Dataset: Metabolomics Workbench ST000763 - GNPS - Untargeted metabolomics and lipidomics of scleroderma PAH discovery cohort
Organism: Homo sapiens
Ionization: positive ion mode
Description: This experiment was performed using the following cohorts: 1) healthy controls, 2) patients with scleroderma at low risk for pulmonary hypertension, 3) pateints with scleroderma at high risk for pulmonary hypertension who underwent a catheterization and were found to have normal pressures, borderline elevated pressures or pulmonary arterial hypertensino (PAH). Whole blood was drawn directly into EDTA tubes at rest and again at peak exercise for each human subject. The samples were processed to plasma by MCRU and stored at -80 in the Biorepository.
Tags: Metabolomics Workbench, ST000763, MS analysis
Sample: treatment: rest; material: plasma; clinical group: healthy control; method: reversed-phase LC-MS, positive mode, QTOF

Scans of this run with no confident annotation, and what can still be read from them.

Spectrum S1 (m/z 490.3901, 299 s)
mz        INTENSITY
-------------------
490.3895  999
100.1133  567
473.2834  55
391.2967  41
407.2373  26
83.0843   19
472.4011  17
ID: The ion is C30H52NO4+. This scan alone may not settle the call.

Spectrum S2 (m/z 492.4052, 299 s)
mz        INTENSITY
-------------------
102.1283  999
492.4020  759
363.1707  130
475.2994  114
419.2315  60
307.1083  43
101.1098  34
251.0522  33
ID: Ranked ion formulas (unconfirmed): C30H54NO4+ (28% of fragment height). Fragments with one fitting formula: 102.1283 C6H16N+.

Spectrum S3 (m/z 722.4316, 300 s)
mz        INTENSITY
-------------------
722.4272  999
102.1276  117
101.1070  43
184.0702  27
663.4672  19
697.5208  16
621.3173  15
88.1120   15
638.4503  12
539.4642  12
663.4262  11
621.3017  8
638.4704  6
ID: Fragments with one fitting formula: 102.1276 C6H16N+, 101.1070 C5H13N2+, 88.1120 C5H14N+.

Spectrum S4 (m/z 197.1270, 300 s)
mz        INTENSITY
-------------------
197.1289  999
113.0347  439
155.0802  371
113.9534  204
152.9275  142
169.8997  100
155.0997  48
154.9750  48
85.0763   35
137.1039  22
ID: Precursor loses C3H6 to 155.0802. Fragments with one fitting formula: 113.0347 C4H5N2O2+, 85.0763 C4H9N2+.

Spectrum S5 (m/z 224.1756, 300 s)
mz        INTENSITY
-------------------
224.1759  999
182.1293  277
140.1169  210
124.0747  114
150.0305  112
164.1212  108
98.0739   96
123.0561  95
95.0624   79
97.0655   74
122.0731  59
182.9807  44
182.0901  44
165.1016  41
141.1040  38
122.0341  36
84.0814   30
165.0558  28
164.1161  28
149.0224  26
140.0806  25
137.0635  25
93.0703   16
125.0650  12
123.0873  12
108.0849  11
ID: Best ion formula, uncertain: C12H22N3O+.

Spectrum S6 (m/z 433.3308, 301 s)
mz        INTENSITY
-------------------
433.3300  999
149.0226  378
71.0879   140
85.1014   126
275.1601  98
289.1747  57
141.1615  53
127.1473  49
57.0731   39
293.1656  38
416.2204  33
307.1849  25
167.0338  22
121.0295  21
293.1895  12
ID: The ion is C27H45O4+. This scan alone may not settle the call.

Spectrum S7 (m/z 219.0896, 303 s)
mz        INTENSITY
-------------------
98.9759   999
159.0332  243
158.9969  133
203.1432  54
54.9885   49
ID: Reads as metal adduct ion. Confidence 0.71.

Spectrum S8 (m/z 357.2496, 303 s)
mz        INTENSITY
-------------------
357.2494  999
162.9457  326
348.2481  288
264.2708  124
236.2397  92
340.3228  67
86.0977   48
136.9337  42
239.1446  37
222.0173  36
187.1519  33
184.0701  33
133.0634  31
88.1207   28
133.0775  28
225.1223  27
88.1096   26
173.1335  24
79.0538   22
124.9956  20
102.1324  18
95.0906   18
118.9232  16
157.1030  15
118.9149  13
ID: Fragments with one fitting formula: 79.0538 C6H7+.

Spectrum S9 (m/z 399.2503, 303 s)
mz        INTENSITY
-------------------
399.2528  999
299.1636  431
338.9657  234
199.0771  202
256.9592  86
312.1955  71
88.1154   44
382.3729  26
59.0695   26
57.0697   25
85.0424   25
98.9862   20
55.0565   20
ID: The ion is C18H40O7P+. This scan alone may not settle the call.

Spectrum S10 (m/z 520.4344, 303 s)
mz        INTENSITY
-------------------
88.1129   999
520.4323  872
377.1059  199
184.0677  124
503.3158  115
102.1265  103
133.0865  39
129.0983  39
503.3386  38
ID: Best ion formula, uncertain: C30H59NNaO4+. Another ion of the same compound would help confirm this. Confidence 0.64.
Peaks:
- m/z 88.1129 C5H14N+
- m/z 520.4323 C30H59NNaO4+ precursor

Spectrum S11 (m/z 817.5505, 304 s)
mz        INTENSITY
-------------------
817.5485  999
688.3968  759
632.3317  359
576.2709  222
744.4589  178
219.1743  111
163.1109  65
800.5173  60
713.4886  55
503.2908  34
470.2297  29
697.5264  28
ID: Best ion formula, uncertain: C48H73N4O7+. This scan alone may not settle the call. Confidence 0.65.
Peaks:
- m/z 219.1743 C15H23O+
- m/z 503.2908 C31H39N2O4+
- m/z 576.2709 C32H38N3O7+
- m/z 632.3317 C36H46N3O7+
- m/z 688.3968 C40H54N3O7+
- m/z 744.4589 C44H62N3O7+ loss of C4H11N
- m/z 817.5485 C48H73N4O7+ precursor

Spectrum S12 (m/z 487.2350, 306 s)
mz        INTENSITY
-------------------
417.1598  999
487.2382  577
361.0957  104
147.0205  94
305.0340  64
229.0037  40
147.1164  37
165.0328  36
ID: Ion C24H41O6P2+, likely [M+H]+ of C24H40O6P2; structure open. Confidence 0.78.
Peaks:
- m/z 147.0205 C5H8O3P+
- m/z 229.0037 C5H11O6P2+
- m/z 305.0340 C11H15O6P2+
- m/z 361.0957 C15H23O6P2+
- m/z 417.1598 C19H31O6P2+ loss of C5H10
- m/z 487.2382 C24H41O6P2+ precursor
Candidates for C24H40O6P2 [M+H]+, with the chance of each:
- CC(C)(C)COP1OCC2(CO1)COP(Oc1ccc(C(C)(C)C)cc1C(C)(C)C)OC2 (in silico) (20%)
- not listed (80%)

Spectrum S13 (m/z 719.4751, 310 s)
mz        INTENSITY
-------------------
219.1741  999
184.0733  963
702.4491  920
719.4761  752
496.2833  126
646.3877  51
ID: Ranked ion formulas (unconfirmed): C42H63N4O6+ (96% of fragment height); C40H68N2O7P+ (96% of fragment height). Precursor loses NH3 to 702.4491.

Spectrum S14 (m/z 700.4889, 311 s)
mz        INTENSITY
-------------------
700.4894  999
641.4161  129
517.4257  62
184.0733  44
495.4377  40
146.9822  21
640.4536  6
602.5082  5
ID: Tentatively the lipid PC 28:0 (C36H72NO8P, [M+Na]+). Confidence 0.65.
Peaks:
- m/z 146.9822 C2H5NaO4P+
- m/z 495.4377 C29H60NaO4+
- m/z 641.4161 C33H63NaO8P+ loss of C3H9N
- m/z 700.4894 C36H72NNaO8P+ precursor

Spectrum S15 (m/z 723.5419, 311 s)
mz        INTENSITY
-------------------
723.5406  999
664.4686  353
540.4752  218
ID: Tentatively the lipid SM 34:2;O2 (C39H77N2O6P, [M+Na]+). Confidence 0.55.
Peaks:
- m/z 540.4752 C34H63NNaO2+
- m/z 664.4686 C36H68NNaO6P+ loss of C3H9N
- m/z 723.5406 C39H77N2NaO6P+ precursor

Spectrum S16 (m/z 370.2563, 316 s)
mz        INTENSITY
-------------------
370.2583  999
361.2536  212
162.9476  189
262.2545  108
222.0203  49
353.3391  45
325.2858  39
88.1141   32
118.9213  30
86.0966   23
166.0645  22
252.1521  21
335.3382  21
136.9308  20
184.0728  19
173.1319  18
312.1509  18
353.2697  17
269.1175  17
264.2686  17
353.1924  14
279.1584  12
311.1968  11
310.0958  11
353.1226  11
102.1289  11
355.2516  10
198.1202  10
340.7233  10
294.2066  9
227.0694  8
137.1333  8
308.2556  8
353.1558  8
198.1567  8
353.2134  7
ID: Fragments with one fitting formula: 173.1319 C13H17+, 86.0966 C5H12N+.
